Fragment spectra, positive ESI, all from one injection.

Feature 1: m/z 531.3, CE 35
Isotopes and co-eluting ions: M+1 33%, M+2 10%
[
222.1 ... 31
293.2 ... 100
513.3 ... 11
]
[M+H]+ of C28H42N4O6; a weak lead is Kukoamine A, O=C(CCc1ccc(O)c(O)c1)NCCCNCCCCNCCCNC(=O)CCc1ccc(O)c(O)c1 or something close to it. The call may need more than this one scan. It comes off at 29.6 min.
Candidates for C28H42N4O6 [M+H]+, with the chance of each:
  Kukoamine A, O=C(CCc1ccc(O)c(O)c1)NCCCNCCCCNCCCNC(=O)CCc1ccc(O)c(O)c1, p=0.45
  Kukoamine B, NCCCN(CCCCNCCCNC(=O)CCc1ccc(O)c(O)c1)C(=O)CCc1ccc(O)c(O)c1, p=0.13
  not listed, p=0.42

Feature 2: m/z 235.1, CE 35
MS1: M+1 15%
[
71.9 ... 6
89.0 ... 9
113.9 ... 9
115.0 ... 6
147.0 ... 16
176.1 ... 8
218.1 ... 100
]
Tentative composition C13H19N2O2+. The call may need more than this one scan. It comes off at 31.0 min.

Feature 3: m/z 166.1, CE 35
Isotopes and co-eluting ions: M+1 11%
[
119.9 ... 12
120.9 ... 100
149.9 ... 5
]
Tentative composition C9H12NO2+. The call may need more than this one scan. It comes off at 29.1 min.

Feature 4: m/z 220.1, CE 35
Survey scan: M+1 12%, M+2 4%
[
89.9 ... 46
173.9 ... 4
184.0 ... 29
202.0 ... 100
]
Tentative composition C9H18NO5+. The call may need more than this one scan. It comes off at 30.1 min.

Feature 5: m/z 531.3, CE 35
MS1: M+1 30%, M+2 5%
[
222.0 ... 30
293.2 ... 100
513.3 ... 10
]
[M+H]+ of C28H42N4O6; a weak lead is Kukoamine A, O=C(CCc1ccc(O)c(O)c1)NCCCNCCCCNCCCNC(=O)CCc1ccc(O)c(O)c1 or something close to it. The call may need more than this one scan. It comes off at 29.8 min.
Candidates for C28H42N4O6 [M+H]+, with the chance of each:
  Kukoamine A, O=C(CCc1ccc(O)c(O)c1)NCCCNCCCCNCCCNC(=O)CCc1ccc(O)c(O)c1, p=0.46
  Kukoamine B, NCCCN(CCCCNCCCNC(=O)CCc1ccc(O)c(O)c1)C(=O)CCc1ccc(O)c(O)c1, p=0.13
  not listed, p=0.41

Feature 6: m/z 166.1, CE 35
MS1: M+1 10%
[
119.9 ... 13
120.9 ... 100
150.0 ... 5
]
Tentative composition C9H12NO2+. The call may need more than this one scan. It comes off at 29.2 min.

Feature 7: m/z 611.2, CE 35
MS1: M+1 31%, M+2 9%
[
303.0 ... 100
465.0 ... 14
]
Tentative composition C27H31O16+. The call may need more than this one scan. It comes off at 32.6 min.

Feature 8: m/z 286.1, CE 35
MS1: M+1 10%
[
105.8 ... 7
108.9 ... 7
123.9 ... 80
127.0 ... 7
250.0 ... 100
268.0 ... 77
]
Tentative composition C12H16NO7+. The call may need more than this one scan. It comes off at 26.9 min.

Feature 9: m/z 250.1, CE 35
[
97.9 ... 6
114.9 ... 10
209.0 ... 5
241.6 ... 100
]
Likely multiply charged ion. Another ion of the same compound would help confirm this. It comes off at 28.5 min.

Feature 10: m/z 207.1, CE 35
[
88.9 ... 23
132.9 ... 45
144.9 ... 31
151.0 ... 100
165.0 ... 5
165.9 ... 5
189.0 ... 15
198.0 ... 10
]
Tentative composition C11H15N2O2+. The call may need more than this one scan. It comes off at 28.8 min.

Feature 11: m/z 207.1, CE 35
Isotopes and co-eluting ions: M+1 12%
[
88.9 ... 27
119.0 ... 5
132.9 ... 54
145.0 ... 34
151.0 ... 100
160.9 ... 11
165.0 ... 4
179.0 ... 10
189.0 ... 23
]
Tentative composition C11H15N2O2+. The call may need more than this one scan. It comes off at 29.3 min.

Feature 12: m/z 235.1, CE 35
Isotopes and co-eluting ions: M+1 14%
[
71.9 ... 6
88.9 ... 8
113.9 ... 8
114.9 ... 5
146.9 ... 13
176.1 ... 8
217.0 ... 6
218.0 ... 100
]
Tentative composition C13H19N2O2+. The call may need more than this one scan. It comes off at 31.6 min.

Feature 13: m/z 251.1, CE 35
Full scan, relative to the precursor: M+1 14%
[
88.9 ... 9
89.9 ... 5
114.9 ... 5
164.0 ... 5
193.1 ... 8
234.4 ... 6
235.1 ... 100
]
Tentative composition C13H19N2O3+. The call may need more than this one scan. It comes off at 30.2 min.

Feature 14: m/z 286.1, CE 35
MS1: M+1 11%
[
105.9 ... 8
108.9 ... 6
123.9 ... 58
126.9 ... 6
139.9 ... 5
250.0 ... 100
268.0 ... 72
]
Tentative composition C12H16NO7+. The call may need more than this one scan. It comes off at 27.6 min.

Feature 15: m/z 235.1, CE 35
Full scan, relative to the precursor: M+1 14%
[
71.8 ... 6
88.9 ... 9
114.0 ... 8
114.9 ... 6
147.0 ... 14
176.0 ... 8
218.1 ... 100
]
Tentative composition C13H19N2O2+. The call may need more than this one scan. It comes off at 31.6 min.

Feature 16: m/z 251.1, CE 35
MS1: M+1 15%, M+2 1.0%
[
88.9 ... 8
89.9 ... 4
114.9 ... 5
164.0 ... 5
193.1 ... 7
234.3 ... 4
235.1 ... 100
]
Tentative composition C13H19N2O3+. The call may need more than this one scan. It comes off at 30.3 min.

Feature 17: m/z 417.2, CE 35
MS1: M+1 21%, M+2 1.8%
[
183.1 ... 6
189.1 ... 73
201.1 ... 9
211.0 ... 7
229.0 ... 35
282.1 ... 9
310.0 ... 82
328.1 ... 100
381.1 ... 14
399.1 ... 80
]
Tentative composition C18H33N4O7+. The call may need more than this one scan. It comes off at 30.8 min.

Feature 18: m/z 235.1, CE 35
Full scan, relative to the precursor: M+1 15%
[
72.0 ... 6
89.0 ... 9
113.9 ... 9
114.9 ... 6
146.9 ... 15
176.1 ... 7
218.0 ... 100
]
Tentative composition C13H19N2O2+. The call may need more than this one scan. It comes off at 31.1 min.

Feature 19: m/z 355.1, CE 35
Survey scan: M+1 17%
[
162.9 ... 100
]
Tentative composition C16H19O9+. The call may need more than this one scan. It comes off at 33.4 min.

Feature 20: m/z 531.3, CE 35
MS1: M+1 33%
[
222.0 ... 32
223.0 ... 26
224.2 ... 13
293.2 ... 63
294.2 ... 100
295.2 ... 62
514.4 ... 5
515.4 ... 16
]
[M+H]+ of C28H42N4O6; a weak lead is Kukoamine A, O=C(CCc1ccc(O)c(O)c1)NCCCNCCCCNCCCNC(=O)CCc1ccc(O)c(O)c1 or something close to it. The call may need more than this one scan. It comes off at 30.1 min.
Candidates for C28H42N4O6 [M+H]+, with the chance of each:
  Kukoamine A, O=C(CCc1ccc(O)c(O)c1)NCCCNCCCCNCCCNC(=O)CCc1ccc(O)c(O)c1, p=0.46
  Kukoamine B, NCCCN(CCCCNCCCNC(=O)CCc1ccc(O)c(O)c1)C(=O)CCc1ccc(O)c(O)c1, p=0.13
  not listed, p=0.41

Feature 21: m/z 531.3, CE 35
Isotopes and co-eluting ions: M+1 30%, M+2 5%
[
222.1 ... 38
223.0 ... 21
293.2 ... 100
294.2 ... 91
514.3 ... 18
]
Tentative composition C28H43N4O6+. The call may need more than this one scan. It comes off at 29.8 min.
Candidates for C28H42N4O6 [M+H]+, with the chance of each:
  Kukoamine A, O=C(CCc1ccc(O)c(O)c1)NCCCNCCCCNCCCNC(=O)CCc1ccc(O)c(O)c1, p=0.51
  Kukoamine B, NCCCN(CCCCNCCCNC(=O)CCc1ccc(O)c(O)c1)C(=O)CCc1ccc(O)c(O)c1, p=0.15
  not listed, p=0.34

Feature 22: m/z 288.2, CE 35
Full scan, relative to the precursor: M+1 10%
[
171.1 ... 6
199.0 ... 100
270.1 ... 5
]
Tentative composition C13H26N3O4+. The call may need more than this one scan. It comes off at 27.2 min.

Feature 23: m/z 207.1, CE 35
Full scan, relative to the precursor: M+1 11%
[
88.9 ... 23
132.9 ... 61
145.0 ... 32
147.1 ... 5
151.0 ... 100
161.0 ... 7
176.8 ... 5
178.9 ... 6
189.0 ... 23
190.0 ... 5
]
Tentative composition C11H15N2O2+. The call may need more than this one scan. It comes off at 29.3 min.

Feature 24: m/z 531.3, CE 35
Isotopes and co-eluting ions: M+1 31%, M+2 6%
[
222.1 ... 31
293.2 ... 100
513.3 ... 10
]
[M+H]+ of C28H42N4O6; a weak lead is Kukoamine A, O=C(CCc1ccc(O)c(O)c1)NCCCNCCCCNCCCNC(=O)CCc1ccc(O)c(O)c1 or something close to it. The call may need more than this one scan. It comes off at 29.7 min.
Candidates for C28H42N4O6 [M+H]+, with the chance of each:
  Kukoamine A, O=C(CCc1ccc(O)c(O)c1)NCCCNCCCCNCCCNC(=O)CCc1ccc(O)c(O)c1, p=0.45
  Kukoamine B, NCCCN(CCCCNCCCNC(=O)CCc1ccc(O)c(O)c1)C(=O)CCc1ccc(O)c(O)c1, p=0.13
  not listed, p=0.42

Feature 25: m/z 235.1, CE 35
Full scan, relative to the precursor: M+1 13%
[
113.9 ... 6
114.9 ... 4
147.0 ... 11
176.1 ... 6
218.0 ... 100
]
Tentative composition C13H19N2O2+. The call may need more than this one scan. It comes off at 33.1 min.

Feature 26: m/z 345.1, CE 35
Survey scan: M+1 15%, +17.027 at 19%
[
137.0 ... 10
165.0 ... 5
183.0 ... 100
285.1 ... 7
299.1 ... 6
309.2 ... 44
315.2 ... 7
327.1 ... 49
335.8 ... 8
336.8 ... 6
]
Tentative composition C15H21O9+. The call may need more than this one scan. It comes off at 33.4 min.

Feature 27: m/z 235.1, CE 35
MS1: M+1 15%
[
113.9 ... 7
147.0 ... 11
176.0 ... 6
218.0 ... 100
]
Tentative composition C13H19N2O2+. The call may need more than this one scan. It comes off at 33.2 min.

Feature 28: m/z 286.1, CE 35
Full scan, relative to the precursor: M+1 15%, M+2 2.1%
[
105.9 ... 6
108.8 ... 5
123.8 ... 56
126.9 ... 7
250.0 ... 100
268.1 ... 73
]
Tentative composition C12H16NO7+. The call may need more than this one scan. It comes off at 27.4 min.

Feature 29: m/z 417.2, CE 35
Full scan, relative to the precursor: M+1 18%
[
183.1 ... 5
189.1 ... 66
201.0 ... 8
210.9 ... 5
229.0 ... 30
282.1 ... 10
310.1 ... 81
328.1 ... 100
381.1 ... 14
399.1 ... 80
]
Tentative composition C18H33N4O7+. The call may need more than this one scan. It comes off at 30.7 min.

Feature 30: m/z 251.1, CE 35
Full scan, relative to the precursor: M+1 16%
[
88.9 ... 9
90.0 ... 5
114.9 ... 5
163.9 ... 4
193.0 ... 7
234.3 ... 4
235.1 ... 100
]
Tentative composition C13H19N2O3+. The call may need more than this one scan. It comes off at 30.8 min.

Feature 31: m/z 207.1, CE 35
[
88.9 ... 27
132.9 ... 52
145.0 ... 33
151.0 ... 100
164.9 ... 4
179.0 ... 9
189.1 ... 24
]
Tentative composition C11H15N2O2+. The call may need more than this one scan. It comes off at 28.9 min.

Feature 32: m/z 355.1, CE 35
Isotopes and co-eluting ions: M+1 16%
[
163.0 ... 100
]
Tentative composition C16H19O9+. The call may need more than this one scan. It comes off at 33.2 min.

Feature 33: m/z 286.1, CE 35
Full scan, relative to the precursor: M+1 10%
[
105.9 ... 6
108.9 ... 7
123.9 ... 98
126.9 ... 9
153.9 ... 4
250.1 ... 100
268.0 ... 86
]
Tentative composition C12H16NO7+. The call may need more than this one scan. It comes off at 26.9 min.

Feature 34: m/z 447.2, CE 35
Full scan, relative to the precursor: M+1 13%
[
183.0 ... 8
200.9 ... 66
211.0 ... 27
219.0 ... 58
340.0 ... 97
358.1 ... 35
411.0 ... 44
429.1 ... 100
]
Tentative composition C18H31N4O9+. The call may need more than this one scan. It comes off at 27.4 min.

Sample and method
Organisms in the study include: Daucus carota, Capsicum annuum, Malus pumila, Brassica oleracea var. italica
MS platform: LTQ-FT (Thermo Fisher Scientific)
Sample metadata: organism: Solanum melongena; isolate: KDRI2022_SE62_KP006; tissue: fruit
Dataset: LC-MS analysis of 15 vegetables and fruits
